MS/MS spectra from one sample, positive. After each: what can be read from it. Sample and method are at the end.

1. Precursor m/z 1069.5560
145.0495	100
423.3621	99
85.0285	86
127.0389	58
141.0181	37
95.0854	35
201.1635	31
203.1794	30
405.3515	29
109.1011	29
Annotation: Likely Soyasaponin bg, CC1=C(O)C(=O)CC(OC2CC(C)(C)CC3C4=CCC5C6(C)CCC(OC7OC(C(=O)O)C(O)C(O)C7OC7OC(CO)C(O)C(O)C7OC7OC(C)C(O)C(O)C7O)C(C)(CO)C6CCC5(C)C4(C)CCC23C)O1 or a close isomer (C54H84O21, [M+H]+). Confidence 0.90. Elutes at 5.4 min.
Peak formulas, by exact mass: 85.0285 = C4H5O2+; 95.0854 = C7H11+; 109.1011 = C8H13+; 127.0389 = C6H7O3+; 141.0181 = C6H5O4+; 145.0495 = C6H9O4+; 201.1635 = C15H21+; 203.1794 = C15H23+; 405.3515 = C30H45+; 423.3621 = C30H47O+
Candidates, with the chance of each: Soyasaponin bg, CC1=C(O)C(=O)CC(OC2CC(C)(C)CC3C4=CCC5C6(C)CCC(OC7OC(C(=O)O)C(O)C(O)C7OC7OC(CO)C(O)C(O)C7OC7OC(C)C(O)C(O)C7O)C(C)(CO)C6CCC5(C)C4(C)CCC23C)O1 as [M+H]+, p=21%; Primulic acid, CC1OC(OC2C(OC3CCC4(C)C(CCC5(C)C4CC=C4C6CC(C)(C)CCC6(CO)C(O)CC45C)C3(C)C)OC(C(=O)O)C(OC3OC(COC4OC(CO)C(O)C(O)C4O)C(O)C(O)C3O)C2O)C(O)C(O)C1O as [M+H-2H2O]+, p=3%; none of these, p=76%

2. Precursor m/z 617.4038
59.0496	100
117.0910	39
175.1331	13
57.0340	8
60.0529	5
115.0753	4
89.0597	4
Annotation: Fragments with one fitting formula: 59.0496 C3H7O+, 57.0340 C3H5O+. Candidate ion formulas, none certain: C36H57O8+ (89% of fragment height). Elutes at 5.2 min.

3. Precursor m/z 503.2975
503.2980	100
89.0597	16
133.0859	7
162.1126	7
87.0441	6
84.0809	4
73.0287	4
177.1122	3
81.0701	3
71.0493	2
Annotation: Fragments with one fitting formula: 162.1126 C7H16NO3+, 89.0597 C4H9O2+, 87.0441 C4H7O2+, 84.0809 C5H10N+, 81.0701 C6H9+, 73.0287 C3H5O2+, 71.0493 C4H7O+. Often a marker: 89.0597 (polyethylene glycol unit), 84.0809 (lysine or pipecolate immonium); isomers are possible. Elutes at 4.4 min.

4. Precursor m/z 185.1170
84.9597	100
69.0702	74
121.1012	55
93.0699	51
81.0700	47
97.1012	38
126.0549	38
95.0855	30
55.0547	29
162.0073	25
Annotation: C10H17O3+; most likely C10H16O3 as [M+H]+. No structure assigned. Confidence 0.73. Elutes at 5.8 min.
Peak formulas, by exact mass: 55.0547 = C4H7+; 69.0702 = C5H9+; 81.0700 = C6H9+; 93.0699 = C7H9+ (loss of C3H8O3); 95.0855 = C7H11+ (loss of C3H6O3); 97.1012 = C7H13+ (loss of C3H4O3); 121.1012 = C9H13+ (loss of CH2O2 + H2O)
Candidates, with the chance of each: Sebacic acid, O=C(O)CCCCCCCCC(=O)O as [M+H-H2O]+, p=7%; oxacycloundecane-2,3-dione, O=C1CCCCCCCCOC1=O as [M+H]+, p=7%; 9-methyloxecane-2,8-dione, CC1COC(=O)CCCCCC1=O as [M+H]+, p=5%; oxacycloundecane-2,11-dione, O=C1CCCCCCCCC(=O)O1 as [M+H]+, p=4%; 3-pentyloxane-2,6-dione, CCCCCC1CCC(=O)OC1=O as [M+H]+, p=3%; none of these, p=74%

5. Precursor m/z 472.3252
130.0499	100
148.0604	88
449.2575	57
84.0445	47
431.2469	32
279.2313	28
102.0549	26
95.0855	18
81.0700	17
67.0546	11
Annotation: Tentatively 2-(19-carboxynonadecanoylamino)pentanedioic acid, O=C(O)CCCCCCCCCCCCCCCCCCC(=O)NC(CCC(=O)O)C(=O)O or a related isomer (C25H45NO7, [M+H]+). Class: Carboxylic acids and derivatives. Confidence 0.52. Elutes at 5.6 min.
Peak formulas, by exact mass: 67.0546 = C5H7+; 81.0700 = C6H9+; 84.0445 = C4H6NO+; 95.0855 = C7H11+; 102.0549 = C4H8NO2+; 130.0499 = C5H8NO3+; 148.0604 = C5H10NO4+; 279.2313 = C18H31O2+
Candidates for C25H45NO7 [M+H]+, with the chance of each: 2-(19-carboxynonadecanoylamino)pentanedioic acid, O=C(O)CCCCCCCCCCCCCCCCCCC(=O)NC(CCC(=O)O)C(=O)O, p=40%; CCOC(=O)CCCCCCCCCCCCCCCCC(=O)NC(CCC(=O)O)C(=O)O (in silico), p=4%; CC(C)(C)OC(=O)CCCCCCCCCCCCCCC(=O)NC(CCC(=O)O)C(=O)O, p=3%; none of these, p=53%

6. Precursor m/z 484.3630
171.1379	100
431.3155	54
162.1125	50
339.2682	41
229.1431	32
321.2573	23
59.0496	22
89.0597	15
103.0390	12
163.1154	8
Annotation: Ion formula probably C27H50NO6+. Confidence 0.57. Elutes at 5.3 min.
Peak formulas, by exact mass: 59.0496 = C3H7O+; 103.0390 = C4H7O3+; 162.1125 = C7H16NO3+; 171.1379 = C10H19O2+; 229.1431 = C12H21O4+; 321.2573 = C24H33+; 339.2682 = C24H35O+; 431.3155 = C27H43O4+ (loss of 2 H2O + NH3)
Candidates for C27H46O6 [M+NH4]+, with the chance of each: CCC1C(O)C2C(CC(O)C3(C)C(C(C)CC(CO)C(=O)O)CCC23)C2(C)CCC(O)CC12, p=7%; CC(CCC(=O)OCC(O)CO)C1CCC2C3C(O)CC4CC(O)CCC4(C)C3CCC12C (in silico), p=4%; none of these, p=89%

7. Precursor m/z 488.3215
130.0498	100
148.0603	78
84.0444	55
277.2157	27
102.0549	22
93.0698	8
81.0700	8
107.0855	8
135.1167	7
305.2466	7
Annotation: Fragments with one fitting formula: 135.1167 C10H15+, 130.0498 C5H8NO3+, 107.0855 C8H11+, 102.0549 C4H8NO2+, 93.0698 C7H9+, 84.0444 C4H6NO+, 81.0700 C6H9+. Often a marker: 84.0444 (glutamate or glutamine fragment); isomers are possible. Elutes at 4.9 min.

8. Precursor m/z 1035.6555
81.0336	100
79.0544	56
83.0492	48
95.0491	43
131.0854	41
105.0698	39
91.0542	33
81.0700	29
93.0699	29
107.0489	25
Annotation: Tentatively Asn-UDCA, CC(CCC(=O)NC(CC(N)=O)C(=O)O)C1CCC2C3C(O)CC4CC(O)CCC4(C)C3CCC12C or a related isomer (C28H46N2O6, [2M+Na]+). This ion alone may not settle the call. Confidence 0.69. Elutes at 4.7 min.
Peak formulas, by exact mass: 79.0544 = C6H7+; 81.0336 = C5H5O+; 81.0700 = C6H9+; 83.0492 = C5H7O+; 91.0542 = C7H7+; 93.0699 = C7H9+; 95.0491 = C6H7O+; 105.0698 = C8H9+; 107.0489 = C7H7O+; 131.0854 = C10H11+

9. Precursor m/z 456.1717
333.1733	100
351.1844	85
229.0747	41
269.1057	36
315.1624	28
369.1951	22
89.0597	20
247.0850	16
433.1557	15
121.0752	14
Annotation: Fragments with one fitting formula: 121.0752 C7H9N2+, 89.0597 C4H9O2+. Often a marker: 89.0597 (polyethylene glycol unit); isomers are possible. Candidate ion formulas, none certain: C20H31N3O5PS+ (96% of fragment height). Elutes at 4.4 min.

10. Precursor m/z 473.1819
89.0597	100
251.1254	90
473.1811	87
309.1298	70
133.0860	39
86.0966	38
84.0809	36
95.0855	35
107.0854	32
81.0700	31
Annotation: Fragments with one fitting formula: 107.0854 C8H11+, 95.0855 C7H11+, 89.0597 C4H9O2+, 86.0966 C5H12N+, 84.0809 C5H10N+, 81.0700 C6H9+. Often a marker: 89.0597 (polyethylene glycol unit), 86.0966 (leucine or isoleucine immonium), 84.0809 (lysine or pipecolate immonium); isomers are possible. Elutes at 4.6 min.

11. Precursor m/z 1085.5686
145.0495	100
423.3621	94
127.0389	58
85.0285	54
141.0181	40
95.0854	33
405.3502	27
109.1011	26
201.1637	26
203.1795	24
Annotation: Fragments with one fitting formula: 109.1011 C8H13+, 95.0854 C7H11+, 85.0285 C4H5O2+. Elutes at 5.3 min.

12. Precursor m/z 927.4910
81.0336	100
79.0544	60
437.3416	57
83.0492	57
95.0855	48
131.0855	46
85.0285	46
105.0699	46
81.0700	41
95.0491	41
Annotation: Ion formula probably C47H75O18+. Confidence 0.52. Elutes at 4.6 min.
Peak formulas, by exact mass: 79.0544 = C6H7+; 81.0336 = C5H5O+; 81.0700 = C6H9+; 83.0492 = C5H7O+; 85.0285 = C4H5O2+; 95.0491 = C6H7O+; 95.0855 = C7H11+; 105.0699 = C8H9+; 131.0855 = C10H11+; 437.3416 = C30H45O2+

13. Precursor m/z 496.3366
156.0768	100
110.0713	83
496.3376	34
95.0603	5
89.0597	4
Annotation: Candidate ion formulas, none certain: C26H46N3O6+ (93% of fragment height). Elutes at 4.8 min.

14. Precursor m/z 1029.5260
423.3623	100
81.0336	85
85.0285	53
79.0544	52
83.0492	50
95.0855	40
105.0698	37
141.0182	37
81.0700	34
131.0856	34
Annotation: Fragments with one fitting formula: 131.0856 C10H11+, 105.0698 C8H9+, 95.0855 C7H11+, 85.0285 C4H5O2+, 81.0700 C6H9+, 79.0544 C6H7+. Elutes at 4.9 min.

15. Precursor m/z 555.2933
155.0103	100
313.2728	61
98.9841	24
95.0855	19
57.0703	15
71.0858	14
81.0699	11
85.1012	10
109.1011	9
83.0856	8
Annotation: Likely the lipid LPI 16:0 (C25H49O12P, [M+H-H2O]+). Confidence 0.82. Elutes at 5.6 min.
Peak formulas, by exact mass: 57.0703 = C4H9+; 71.0858 = C5H11+; 81.0699 = C6H9+; 83.0856 = C6H11+; 85.1012 = C6H13+; 95.0855 = C7H11+; 98.9841 = H4O4P+; 109.1011 = C8H13+; 155.0103 = C3H8O5P+; 313.2728 = C19H37O3+

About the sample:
Source: Homo sapiens
MS platform: Q Exactive
Study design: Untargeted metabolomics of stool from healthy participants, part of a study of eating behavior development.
Sample: clinical group: healthy; extract: ethanol-water (9:1); method: C18 RP-UHPLC, Q Exactive, positive mode; material: stool
Study: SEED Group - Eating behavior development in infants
